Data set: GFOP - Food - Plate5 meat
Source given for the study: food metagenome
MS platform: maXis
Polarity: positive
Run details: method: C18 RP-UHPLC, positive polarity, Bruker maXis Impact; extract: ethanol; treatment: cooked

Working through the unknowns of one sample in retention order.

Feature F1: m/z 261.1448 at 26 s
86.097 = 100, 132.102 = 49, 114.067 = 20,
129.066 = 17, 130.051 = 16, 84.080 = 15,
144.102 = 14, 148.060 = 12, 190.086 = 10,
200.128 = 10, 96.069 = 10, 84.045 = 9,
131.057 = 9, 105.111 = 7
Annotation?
Likely formula C11H20N2O5 ([M+H]+, ion C11H21N2O5+). Likely class: Carboxylic acids and derivatives.
Candidates for C11H20N2O5 [M+H]+, with the chance of each: Leu-Glu, CC(C)CC(N)C(=O)NC(CCC(=O)O)C(=O)O (7%); Isoleucylglutamate, CCC(C)C(N)C(=O)NC(CCC(=O)O)C(=O)O (4%); not listed (89%)
Annotated peaks: 84.045 = C4H6NO+ (loss of C7H15NO4); 84.080 = C5H10N+ (loss of C6H11NO5); 86.097 = C5H12N+ (loss of C6H9NO5); 129.066 = C5H9N2O2+ (loss of C6H12O3); 132.102 = C6H14NO2+ (loss of C5H7NO3); 144.102 = C7H14NO2+ (loss of C4H7NO3); 148.060 = C5H10NO4+ (loss of C6H11NO); 190.086 = C11H12NO2+ (loss of H9NO3); 200.128 = C10H18NO3+ (loss of CH3NO2)

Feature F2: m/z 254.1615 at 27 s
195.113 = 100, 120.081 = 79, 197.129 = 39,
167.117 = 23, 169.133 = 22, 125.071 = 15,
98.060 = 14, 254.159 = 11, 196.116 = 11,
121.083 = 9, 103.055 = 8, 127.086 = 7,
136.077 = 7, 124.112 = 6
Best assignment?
Tentatively Verpacamide A, NC(N)=NCCCC1NC(=O)C2CCCN2C1=O or a related isomer (C11H19N5O2, [M+H]+). Likely class: Carboxylic acids and derivatives. A better scan would help confirm this.
Candidates for C11H19N5O2 [M+H]+, with the chance of each: Verpacamide A, NC(N)=NCCCC1NC(=O)C2CCCN2C1=O (58%); not listed (42%)
Annotated peaks: 98.060 = C5H8NO+ (loss of C6H12N4O); 103.055 = C8H7+ (loss of C3H13N5O2); 120.081 = C8H10N+ (loss of C3H10N4O2); 124.112 = C8H14N+ (loss of C3H6N4O2); 125.071 = C6H9N2O+ (loss of C5H11N3O); 127.086 = C6H11N2O+ (loss of C5H9N3O); 136.077 = C8H10NO+ (loss of C3H10N4O); 167.117 = C9H15N2O+ (loss of C2H5N3O); 169.133 = C9H17N2O+ (loss of C2H3N3O); 195.113 = C10H15N2O2+ (loss of CH5N3); 197.129 = C10H17N2O2+ (loss of CH3N3)

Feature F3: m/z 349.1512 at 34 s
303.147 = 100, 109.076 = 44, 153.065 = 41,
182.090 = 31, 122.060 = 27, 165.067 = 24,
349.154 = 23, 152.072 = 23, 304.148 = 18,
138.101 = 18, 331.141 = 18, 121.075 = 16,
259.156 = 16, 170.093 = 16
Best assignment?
Likely formula C16H20N4O5 ([M+H]+, ion C16H21N4O5+).
Annotated peaks: 109.076 = C6H9N2+; 122.060 = C7H8NO+; 152.072 = C8H10NO2+ (loss of C8H11N3O3); 153.065 = C7H9N2O2+ (loss of C9H12N2O3); 165.067 = C8H9N2O2+ (loss of C8H12N2O3); 170.093 = C7H12N3O2+ (loss of C9H9NO3); 259.156 = C14H19N4O+ (loss of C2H2O4); 331.141 = C16H19N4O4+ (loss of H2O); 349.154 = C16H21N4O5+ (precursor)

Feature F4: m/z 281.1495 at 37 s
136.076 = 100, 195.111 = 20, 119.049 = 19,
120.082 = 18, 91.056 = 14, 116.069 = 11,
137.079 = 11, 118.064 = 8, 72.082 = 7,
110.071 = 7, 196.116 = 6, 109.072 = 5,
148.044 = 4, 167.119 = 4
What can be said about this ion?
Best ion formula, uncertain: C14H21N2O4+. A better scan would help confirm this.
Annotated peaks: 119.049 = C8H7O+ (loss of C6H14N2O3); 120.082 = C8H10N+ (loss of C6H11NO4); 136.076 = C8H10NO+ (loss of C6H11NO3)

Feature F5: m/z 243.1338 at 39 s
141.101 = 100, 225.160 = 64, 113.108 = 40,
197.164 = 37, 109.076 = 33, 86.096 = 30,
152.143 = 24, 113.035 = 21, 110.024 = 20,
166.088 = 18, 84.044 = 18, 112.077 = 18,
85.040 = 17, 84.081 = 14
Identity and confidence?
Best ion formula, uncertain: C11H19N2O4+.

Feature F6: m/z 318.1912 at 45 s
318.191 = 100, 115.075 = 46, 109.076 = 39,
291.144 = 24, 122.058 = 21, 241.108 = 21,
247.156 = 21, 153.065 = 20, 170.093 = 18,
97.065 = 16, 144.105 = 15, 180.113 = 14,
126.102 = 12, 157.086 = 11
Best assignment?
Low-mass fragments fit 170.093 C7H12N3O2+, 157.086 C8H13O3+, 126.102 C6H12N3+, 115.075 C6H11O2+, 109.076 C6H9N2+, 97.065 C6H9O+.

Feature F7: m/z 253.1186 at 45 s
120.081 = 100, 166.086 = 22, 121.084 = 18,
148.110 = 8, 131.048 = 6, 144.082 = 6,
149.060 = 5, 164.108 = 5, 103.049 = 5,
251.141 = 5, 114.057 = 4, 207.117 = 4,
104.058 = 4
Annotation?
Tentatively Ser-phe, NC(CO)C(=O)NC(Cc1ccccc1)C(=O)O or a related isomer (C12H16N2O4, [M+H]+). Likely class: Carboxylic acids and derivatives.
Candidates for C12H16N2O4 [M+H]+, with the chance of each: Ser-phe, NC(CO)C(=O)NC(Cc1ccccc1)C(=O)O (67%); not listed (33%)
Annotated peaks: 120.081 = C8H10N+ (loss of C4H7NO4); 144.082 = C10H10N+ (loss of C2H7NO4); 149.060 = C9H9O2+ (loss of C3H8N2O2); 164.108 = C10H14NO+ (loss of C2H3NO3); 166.086 = C9H12NO2+ (loss of C3H5NO2)

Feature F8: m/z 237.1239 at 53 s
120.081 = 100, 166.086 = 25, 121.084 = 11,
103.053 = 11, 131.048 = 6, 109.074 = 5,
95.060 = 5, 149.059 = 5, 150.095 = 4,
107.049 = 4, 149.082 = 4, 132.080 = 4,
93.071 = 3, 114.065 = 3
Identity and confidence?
Best ion formula, uncertain: C12H17N2O3+. This spectrum alone may not be enough to confirm it.
Candidates for C12H16N2O3 [M+H]+, with the chance of each: Ala-phe, CC(N)C(=O)NC(Cc1ccccc1)C(=O)O (17%); beta-Ala-Phe, NCCC(=O)NC(Cc1ccccc1)C(=O)O (3%); not listed (80%)
Annotated peaks: 95.060 = C5H7N2+ (loss of C7H10O3); 103.053 = C8H7+ (loss of C4H10N2O3); 120.081 = C8H10N+ (loss of C4H7NO3); 149.059 = C9H9O2+ (loss of C3H8N2O); 166.086 = C9H12NO2+ (loss of C3H5NO)

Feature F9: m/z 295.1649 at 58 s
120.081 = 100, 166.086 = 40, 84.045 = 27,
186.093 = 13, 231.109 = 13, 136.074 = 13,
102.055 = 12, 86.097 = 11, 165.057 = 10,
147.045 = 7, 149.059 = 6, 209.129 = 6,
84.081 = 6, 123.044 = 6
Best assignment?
Likely formula C15H22N2O4 ([M+H]+, ion C15H23N2O4+). Likely class: Carboxylic acids and derivatives.
Candidates for C15H22N2O4 [M+H]+, with the chance of each: H-Leu-Tyr-OH, CC(C)CC(N)C(=O)NC(Cc1ccc(O)cc1)C(=O)O (12%); Ile-Tyr, CCC(C)C(N)C(=O)NC(Cc1ccc(O)cc1)C(=O)O (3%); not listed (85%)
Annotated peaks: 84.045 = C4H6NO+; 84.081 = C5H10N+; 86.097 = C5H12N+; 102.055 = C4H8NO2+ (loss of C11H15NO2); 120.081 = C8H10N+ (loss of C7H13NO4); 123.044 = C7H7O2+ (loss of C8H16N2O2); 147.045 = C9H7O2+ (loss of C6H16N2O2); 165.057 = C12H7N+•; 166.086 = C9H12NO2+ (loss of C6H11NO2); 209.129 = C11H17N2O2+ (loss of C4H6O2)

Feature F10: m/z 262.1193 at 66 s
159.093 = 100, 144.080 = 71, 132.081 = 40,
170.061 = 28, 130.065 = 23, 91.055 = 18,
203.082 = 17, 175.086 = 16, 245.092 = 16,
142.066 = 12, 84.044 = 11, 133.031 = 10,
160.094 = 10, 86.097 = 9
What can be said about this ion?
[M+H]+ of C13H15N3O3; probably Trp-gly, NC(Cc1c[nH]c2ccccc12)C(=O)NCC(=O)O or a near isomer. Likely class: Carboxylic acids and derivatives.
Candidates for C13H15N3O3 [M+H]+, with the chance of each: Trp-gly, NC(Cc1c[nH]c2ccccc12)C(=O)NCC(=O)O (87%); not listed (13%)
Annotated peaks: 84.044 = C4H6NO+ (loss of C9H10N2O2); 86.097 = C5H12N+ (loss of C8H4N2O3); 91.055 = C7H7+ (loss of C6H9N3O3); 130.065 = C9H8N+ (loss of C4H8N2O3); 132.081 = C9H10N+ (loss of C4H6N2O3); 142.066 = C10H8N+ (loss of C3H8N2O3); 144.080 = C10H10N+ (loss of C3H6N2O3); 159.093 = C10H11N2+ (loss of C3H5NO3); 175.086 = C10H11N2O+ (loss of C3H5NO2); 203.082 = C11H11N2O2+ (loss of C2H5NO); 245.092 = C13H13N2O3+ (loss of NH3)

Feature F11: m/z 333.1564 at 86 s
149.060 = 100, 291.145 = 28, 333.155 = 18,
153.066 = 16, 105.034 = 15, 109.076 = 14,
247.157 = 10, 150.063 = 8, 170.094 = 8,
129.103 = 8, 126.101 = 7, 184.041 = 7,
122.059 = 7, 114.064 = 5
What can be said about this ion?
Best ion formula, uncertain: C16H21N4O4+. A better scan would help confirm this.
Annotated peaks: 105.034 = C7H5O+; 109.076 = C6H9N2+; 129.103 = C6H13N2O+; 149.060 = C9H9O2+ (loss of C7H12N4O2); 153.066 = C7H9N2O2+ (loss of C9H12N2O2); 247.157 = C15H21NO2+•; 291.145 = C14H19N4O3+ (loss of C2H2O); 333.155 = C16H21N4O4+ (precursor)

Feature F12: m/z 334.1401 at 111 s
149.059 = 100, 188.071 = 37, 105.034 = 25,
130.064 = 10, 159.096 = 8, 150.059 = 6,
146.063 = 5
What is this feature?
Tentative formulas, best first: C16H20N3O5+, score 0.32.

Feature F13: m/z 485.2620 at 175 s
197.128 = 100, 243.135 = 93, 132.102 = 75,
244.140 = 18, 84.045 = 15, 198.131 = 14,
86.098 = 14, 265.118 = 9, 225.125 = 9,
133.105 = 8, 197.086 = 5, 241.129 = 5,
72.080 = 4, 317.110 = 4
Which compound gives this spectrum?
Best ion formula, uncertain: C22H37N4O8+.
Annotated peaks: 72.080 = C4H10N+; 84.045 = C4H6NO+; 132.102 = C6H14NO2+; 197.128 = C10H17N2O2+; 241.129 = C9H21O7+; 243.135 = C11H19N2O4+; 265.118 = C13H17N2O4+; 317.110 = C11H17N4O7+ (loss of C11H20O)

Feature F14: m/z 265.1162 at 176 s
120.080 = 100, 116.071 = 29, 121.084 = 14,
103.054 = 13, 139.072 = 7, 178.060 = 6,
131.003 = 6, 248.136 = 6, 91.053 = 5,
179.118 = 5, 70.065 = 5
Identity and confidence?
Likely formula C11H18N2O4 ([M+Na]+, ion C11H18N2NaO4+). This ion alone may not settle the call.
Annotated peaks: 70.065 = C4H8N+ (loss of C7H10NNaO4); 91.053 = C7H7+ (loss of C4H11N2NaO4); 103.054 = C8H7+ (loss of C3H11N2NaO4); 116.071 = C5H10NO2+ (loss of C6H8NNaO2); 120.080 = C8H10N+ (loss of C3H8NNaO4); 179.118 = C10H15N2O+ (loss of CH3NaO3)

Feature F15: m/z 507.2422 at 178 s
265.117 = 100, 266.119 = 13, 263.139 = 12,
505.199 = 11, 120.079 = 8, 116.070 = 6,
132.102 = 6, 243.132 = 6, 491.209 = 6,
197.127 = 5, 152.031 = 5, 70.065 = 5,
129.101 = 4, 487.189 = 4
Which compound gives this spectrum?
Ion formula C22H36N4NaO8+; adduct and structure open.

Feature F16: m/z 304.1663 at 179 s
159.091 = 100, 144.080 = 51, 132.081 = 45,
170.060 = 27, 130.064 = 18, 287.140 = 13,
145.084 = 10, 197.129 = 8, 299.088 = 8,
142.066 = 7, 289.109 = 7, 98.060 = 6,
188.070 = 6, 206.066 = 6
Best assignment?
[M+H]+ of C16H21N3O3; probably tryptophylvaline, CC(C)C(NC(=O)C(N)Cc1c[nH]c2ccccc12)C(=O)O or a near isomer. Likely class: Carboxylic acids and derivatives.
Candidates for C16H21N3O3 [M+H]+, with the chance of each: tryptophylvaline, CC(C)C(NC(=O)C(N)Cc1c[nH]c2ccccc12)C(=O)O (70%); not listed (30%)
Annotated peaks: 98.060 = C5H8NO+; 130.064 = C9H8N+ (loss of C7H14N2O3); 132.081 = C9H10N+ (loss of C7H12N2O3); 144.080 = C10H10N+ (loss of C6H12N2O3); 159.091 = C10H11N2+ (loss of C6H11NO3); 170.060 = C11H8NO+ (loss of C5H14N2O2); 188.070 = C11H10NO2+ (loss of C5H12N2O); 197.129 = C10H17N2O2+ (loss of C6H5NO); 287.140 = C16H19N2O3+ (loss of NH3)

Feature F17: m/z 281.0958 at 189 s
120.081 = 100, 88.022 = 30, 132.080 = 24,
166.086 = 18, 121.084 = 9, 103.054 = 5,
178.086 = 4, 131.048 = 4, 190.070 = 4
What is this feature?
[M+H]+ of C13H16N2O3S; probably 3-phenyl-2-(1,3-thiazolidine-4-carbonylamino)propanoic acid, O=C(O)C(Cc1ccccc1)NC(=O)C1CSCN1 or a near isomer. Likely class: Carboxylic acids and derivatives.
Candidates for C13H16N2O3S [M+H]+, with the chance of each: 3-phenyl-2-(1,3-thiazolidine-4-carbonylamino)propanoic acid, O=C(O)C(Cc1ccccc1)NC(=O)C1CSCN1 (72%); not listed (28%)
Annotated peaks: 88.022 = C3H6NS+ (loss of C10H11NO3); 103.054 = C8H7+ (loss of C5H10N2O3S); 120.081 = C8H10N+ (loss of C5H7NO3S); 132.080 = C9H10N+ (loss of C4H7NO3S); 166.086 = C9H12NO2+ (loss of C4H5NOS); 178.086 = C10H12NO2+ (loss of C3H5NOS)

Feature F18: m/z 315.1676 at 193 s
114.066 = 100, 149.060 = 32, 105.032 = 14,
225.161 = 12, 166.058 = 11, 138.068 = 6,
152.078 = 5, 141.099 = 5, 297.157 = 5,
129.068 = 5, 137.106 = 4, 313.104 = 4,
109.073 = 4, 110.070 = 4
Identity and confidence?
Tentative formulas, best first: C13H23N4O5+, score 0.09. Low-mass fragments fit 114.066 C4H8N3O+.

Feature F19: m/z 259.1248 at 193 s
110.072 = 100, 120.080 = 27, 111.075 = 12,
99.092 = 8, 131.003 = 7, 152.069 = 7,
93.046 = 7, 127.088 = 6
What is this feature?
Low-mass fragments fit 120.080 C8H10N+, 99.092 C5H11N2+. Commonly read as 120.080 (phenylalanine immonium), though other structures fit.

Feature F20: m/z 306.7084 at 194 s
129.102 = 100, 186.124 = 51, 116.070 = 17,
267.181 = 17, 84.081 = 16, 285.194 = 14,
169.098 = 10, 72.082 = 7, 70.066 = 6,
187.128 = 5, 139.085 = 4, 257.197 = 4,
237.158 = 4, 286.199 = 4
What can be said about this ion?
Low-mass fragments fit 84.081 C5H10N+. Commonly read as 84.081 (lysine or pipecolate immonium), though other structures fit.

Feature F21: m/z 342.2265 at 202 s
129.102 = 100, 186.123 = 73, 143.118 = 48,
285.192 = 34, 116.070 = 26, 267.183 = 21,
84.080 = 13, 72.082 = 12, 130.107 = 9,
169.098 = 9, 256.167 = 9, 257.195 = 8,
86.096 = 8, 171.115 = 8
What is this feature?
Low-mass fragments fit 129.102 C6H13N2O+, 116.070 C5H10NO2+, 84.080 C5H10N+.

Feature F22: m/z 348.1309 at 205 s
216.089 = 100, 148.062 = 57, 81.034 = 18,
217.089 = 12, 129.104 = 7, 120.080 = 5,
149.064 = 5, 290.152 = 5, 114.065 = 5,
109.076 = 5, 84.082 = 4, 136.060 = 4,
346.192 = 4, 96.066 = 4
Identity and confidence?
[M+H]+ of C15H17N5O5; best candidate, uncertain: Kinetin Riboside, OCC1OC(n2cnc3c(NCc4ccco4)ncnc32)C(O)C1O.
Candidates for C15H17N5O5 [M+H]+, with the chance of each: Kinetin Riboside, OCC1OC(n2cnc3c(NCc4ccco4)ncnc32)C(O)C1O (60%); OCC1OC(n2ncc3c(NCc4ccco4)ncnc32)C(O)C1O (5%); OCC1OC(n2cnc3c(NCc4ccoc4)ncnc32)C(O)C1O (3%); OCC1OC(n2cnc3c(NCc4ccco4)nncc32)C(O)C1O (3%); not listed (29%)
Annotated peaks: 81.034 = C5H5O+; 84.082 = C5H10N+; 109.076 = C6H9N2+; 136.060 = C4H10NO4+; 148.062 = C6H6N5+; 216.089 = C10H10N5O+ (loss of C5H8O4)

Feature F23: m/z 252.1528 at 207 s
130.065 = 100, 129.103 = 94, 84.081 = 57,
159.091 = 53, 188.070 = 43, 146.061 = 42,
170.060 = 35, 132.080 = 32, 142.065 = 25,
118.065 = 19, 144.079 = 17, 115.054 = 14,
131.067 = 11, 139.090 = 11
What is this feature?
Low-mass fragments fit 132.080 C9H10N+, 118.065 C8H8N+, 84.081 C5H10N+. Commonly read as 84.081 (lysine or pipecolate immonium), though other structures fit.

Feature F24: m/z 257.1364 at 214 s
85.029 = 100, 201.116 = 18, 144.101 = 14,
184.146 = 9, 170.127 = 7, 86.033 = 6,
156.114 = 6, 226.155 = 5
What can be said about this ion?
Tentative formulas, best first: C9H17N6O3+, score 0.37. Low-mass fragments fit 156.114 C7H14N3O+.

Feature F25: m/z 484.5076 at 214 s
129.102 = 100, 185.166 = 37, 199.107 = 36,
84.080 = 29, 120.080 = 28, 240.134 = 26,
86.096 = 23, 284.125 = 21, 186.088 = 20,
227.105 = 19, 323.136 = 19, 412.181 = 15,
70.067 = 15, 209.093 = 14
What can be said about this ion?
Low-mass fragments fit 120.080 C8H10N+, 86.096 C5H12N+. Commonly read as 120.080 (phenylalanine immonium), 86.096 (leucine or isoleucine immonium), though other structures fit.

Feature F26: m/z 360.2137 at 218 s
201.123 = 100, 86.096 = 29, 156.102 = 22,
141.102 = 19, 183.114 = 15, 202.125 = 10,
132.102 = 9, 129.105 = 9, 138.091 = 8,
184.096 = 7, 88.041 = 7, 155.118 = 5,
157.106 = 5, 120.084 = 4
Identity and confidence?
Tentatively Asp-Leu-Ile, CCC(C)C(NC(=O)C(CC(C)C)NC(=O)C(N)CC(=O)O)C(=O)O or a related isomer (C16H29N3O6, [M+H]+). Likely class: Polypeptides.
Candidates for C16H29N3O6 [M+H]+, with the chance of each: Asp-Ile-Ile, CCC(C)C(NC(=O)C(NC(=O)C(N)CC(=O)O)C(C)CC)C(=O)O (11%); Asp-Leu-Ile, CCC(C)C(NC(=O)C(CC(C)C)NC(=O)C(N)CC(=O)O)C(=O)O (8%); Asp-Leu-Leu, CC(C)CC(NC(=O)C(CC(C)C)NC(=O)C(N)CC(=O)O)C(=O)O (7%); Asp-Ile-Leu, CCC(C)C(NC(=O)C(N)CC(=O)O)C(=O)NC(CC(C)C)C(=O)O (7%); not listed (67%)
Annotated peaks: 86.096 = C5H12N+; 132.102 = C6H14NO2+; 138.091 = C8H12NO+; 141.102 = C7H13N2O+; 155.118 = C8H15N2O+; 156.102 = C8H14NO2+; 201.123 = C9H17N2O3+ (loss of C7H13NO3)

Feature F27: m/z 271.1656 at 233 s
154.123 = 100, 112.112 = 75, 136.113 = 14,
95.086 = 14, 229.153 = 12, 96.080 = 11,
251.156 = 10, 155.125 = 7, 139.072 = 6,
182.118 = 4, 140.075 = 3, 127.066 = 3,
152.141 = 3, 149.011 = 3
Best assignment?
Likely formula C13H22N2O4 ([M+H]+, ion C13H23N2O4+). Likely class: Carboxylic acids and derivatives.
Annotated peaks: 95.086 = C7H11+ (loss of C6H12N2O4); 96.080 = C6H10N+ (loss of C7H13NO4); 112.112 = C7H14N+ (loss of C6H9NO4); 136.113 = C9H14N+ (loss of C4H9NO4); 139.072 = C3H11N2O4+ (loss of C10H12); 154.123 = C9H16NO+ (loss of C4H7NO3)

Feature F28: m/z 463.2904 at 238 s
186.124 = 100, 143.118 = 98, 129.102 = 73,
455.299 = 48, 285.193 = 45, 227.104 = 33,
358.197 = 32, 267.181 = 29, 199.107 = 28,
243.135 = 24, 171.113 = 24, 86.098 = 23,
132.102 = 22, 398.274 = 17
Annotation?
Low-mass fragments fit 171.113 C8H15N2O2+, 143.118 C7H15N2O+, 132.102 C6H14NO2+, 129.102 C6H13N2O+.

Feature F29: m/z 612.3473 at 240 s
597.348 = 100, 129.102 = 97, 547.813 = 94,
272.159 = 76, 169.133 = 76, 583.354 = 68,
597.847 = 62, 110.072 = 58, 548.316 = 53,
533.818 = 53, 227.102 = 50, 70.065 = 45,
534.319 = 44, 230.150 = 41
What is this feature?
Low-mass fragments fit 129.102 C6H13N2O+, 70.065 C4H8N+. Commonly read as 70.065 (proline immonium), though other structures fit.
